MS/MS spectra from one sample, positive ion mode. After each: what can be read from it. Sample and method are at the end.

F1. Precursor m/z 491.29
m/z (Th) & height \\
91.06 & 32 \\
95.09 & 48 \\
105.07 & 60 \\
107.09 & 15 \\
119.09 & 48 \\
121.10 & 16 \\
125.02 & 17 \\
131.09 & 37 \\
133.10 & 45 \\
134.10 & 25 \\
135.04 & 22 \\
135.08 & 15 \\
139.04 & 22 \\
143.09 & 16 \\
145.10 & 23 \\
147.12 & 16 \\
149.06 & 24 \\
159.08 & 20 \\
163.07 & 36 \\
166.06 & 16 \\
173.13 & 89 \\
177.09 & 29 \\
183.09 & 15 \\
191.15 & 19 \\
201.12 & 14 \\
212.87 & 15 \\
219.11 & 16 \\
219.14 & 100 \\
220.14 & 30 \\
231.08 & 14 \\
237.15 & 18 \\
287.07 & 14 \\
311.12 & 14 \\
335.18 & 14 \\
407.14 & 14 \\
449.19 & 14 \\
Ion formula probably C30H44KO3+. Another ion of the same compound would help confirm this. Confidence 0.71. Retention time: 3.4 min.

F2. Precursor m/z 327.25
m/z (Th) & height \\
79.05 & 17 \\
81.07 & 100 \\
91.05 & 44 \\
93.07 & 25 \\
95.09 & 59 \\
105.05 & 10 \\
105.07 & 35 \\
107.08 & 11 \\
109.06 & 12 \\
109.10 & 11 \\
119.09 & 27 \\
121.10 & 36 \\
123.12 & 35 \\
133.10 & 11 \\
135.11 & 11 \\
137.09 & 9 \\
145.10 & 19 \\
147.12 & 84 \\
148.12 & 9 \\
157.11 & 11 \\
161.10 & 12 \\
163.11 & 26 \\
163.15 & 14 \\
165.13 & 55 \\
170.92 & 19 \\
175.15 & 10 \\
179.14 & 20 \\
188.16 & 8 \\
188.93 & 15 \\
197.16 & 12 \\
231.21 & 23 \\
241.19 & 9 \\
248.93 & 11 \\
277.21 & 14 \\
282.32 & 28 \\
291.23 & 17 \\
Ion formula probably C19H35O4+. Confidence 0.62. Retention time: 4.3 min.

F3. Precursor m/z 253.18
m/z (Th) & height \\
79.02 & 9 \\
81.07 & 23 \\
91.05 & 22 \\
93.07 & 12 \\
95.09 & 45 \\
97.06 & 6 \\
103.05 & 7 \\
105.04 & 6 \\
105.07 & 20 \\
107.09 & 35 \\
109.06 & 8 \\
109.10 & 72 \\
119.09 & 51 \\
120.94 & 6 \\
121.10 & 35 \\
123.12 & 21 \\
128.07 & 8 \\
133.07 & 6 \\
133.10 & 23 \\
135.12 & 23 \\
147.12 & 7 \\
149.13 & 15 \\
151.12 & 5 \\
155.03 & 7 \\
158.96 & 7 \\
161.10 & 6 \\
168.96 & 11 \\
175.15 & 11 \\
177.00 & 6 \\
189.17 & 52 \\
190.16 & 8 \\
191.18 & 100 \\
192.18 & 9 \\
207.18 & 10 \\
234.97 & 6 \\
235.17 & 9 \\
Likely CC1CCC2C(C)(C)CC(C)(CO)C2(O)C1C(=O)O (C15H26O4, [M+H-H2O]+). Confidence 0.74. Retention time: 3.4 min.
Candidates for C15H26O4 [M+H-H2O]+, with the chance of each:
CC1CCC2C(C)(C)CC(C)(CO)C2(O)C1C(=O)O (0.74)
something else (0.26)

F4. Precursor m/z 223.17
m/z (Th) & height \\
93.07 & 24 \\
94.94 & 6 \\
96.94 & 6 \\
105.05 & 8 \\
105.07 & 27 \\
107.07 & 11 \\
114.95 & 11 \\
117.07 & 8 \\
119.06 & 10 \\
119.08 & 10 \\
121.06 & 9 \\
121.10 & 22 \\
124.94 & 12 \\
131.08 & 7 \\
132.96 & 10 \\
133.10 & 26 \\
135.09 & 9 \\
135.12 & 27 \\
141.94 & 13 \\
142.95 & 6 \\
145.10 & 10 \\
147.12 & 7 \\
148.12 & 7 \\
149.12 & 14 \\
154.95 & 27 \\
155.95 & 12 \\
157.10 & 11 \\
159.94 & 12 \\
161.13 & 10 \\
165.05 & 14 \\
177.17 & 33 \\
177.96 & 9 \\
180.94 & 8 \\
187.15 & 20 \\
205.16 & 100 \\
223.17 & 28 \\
Ion formula probably C14H23O2+. Confidence 0.55. Retention time: 4.8 min.

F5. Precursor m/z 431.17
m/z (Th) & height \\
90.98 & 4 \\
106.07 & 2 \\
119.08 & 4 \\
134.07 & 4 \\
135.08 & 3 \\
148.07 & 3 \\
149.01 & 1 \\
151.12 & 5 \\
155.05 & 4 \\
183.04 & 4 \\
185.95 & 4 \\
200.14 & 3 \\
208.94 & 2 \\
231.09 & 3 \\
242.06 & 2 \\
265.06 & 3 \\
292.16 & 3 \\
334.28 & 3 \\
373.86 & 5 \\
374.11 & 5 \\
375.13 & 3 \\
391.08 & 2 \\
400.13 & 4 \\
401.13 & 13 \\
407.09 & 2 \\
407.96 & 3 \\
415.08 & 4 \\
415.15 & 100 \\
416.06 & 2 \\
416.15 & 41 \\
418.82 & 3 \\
[M+H]+ of C26H26N2O2S; best candidate, uncertain: CC(C)(C)c1ccc2oc(-c3ccc(-c4nc5cc(C(C)(C)C)ccc5o4)s3)nc2c1. Confidence 0.56. Retention time: 5.3 min.
Candidates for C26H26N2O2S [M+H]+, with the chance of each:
CC(C)(C)c1ccc2oc(-c3ccc(-c4nc5cc(C(C)(C)C)ccc5o4)s3)nc2c1 (0.56)
CC1(C)CCN2CCC(C)(C)c3c2c1cc1cc(-c2nc4ccccc4s2)c(=O)oc31 (0.05)
something else (0.39)

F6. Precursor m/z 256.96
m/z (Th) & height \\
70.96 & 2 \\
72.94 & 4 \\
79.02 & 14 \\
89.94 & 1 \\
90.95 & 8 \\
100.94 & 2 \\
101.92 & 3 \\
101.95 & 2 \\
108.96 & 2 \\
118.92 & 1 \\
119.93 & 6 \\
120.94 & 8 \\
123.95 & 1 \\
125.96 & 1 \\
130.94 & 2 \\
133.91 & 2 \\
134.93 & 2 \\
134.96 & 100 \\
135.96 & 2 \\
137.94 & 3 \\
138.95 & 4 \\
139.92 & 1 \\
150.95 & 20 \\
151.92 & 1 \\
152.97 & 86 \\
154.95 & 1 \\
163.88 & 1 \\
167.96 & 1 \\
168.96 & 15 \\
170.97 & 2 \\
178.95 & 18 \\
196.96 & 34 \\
Reads as inorganic or metal-containing ion. Confidence 0.80. Retention time: 8.2 min.

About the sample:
MS platform: Maxis II HD Bruker q-TOF
Preparation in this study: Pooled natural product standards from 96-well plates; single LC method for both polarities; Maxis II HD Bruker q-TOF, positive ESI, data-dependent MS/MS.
Run type: standard
Project: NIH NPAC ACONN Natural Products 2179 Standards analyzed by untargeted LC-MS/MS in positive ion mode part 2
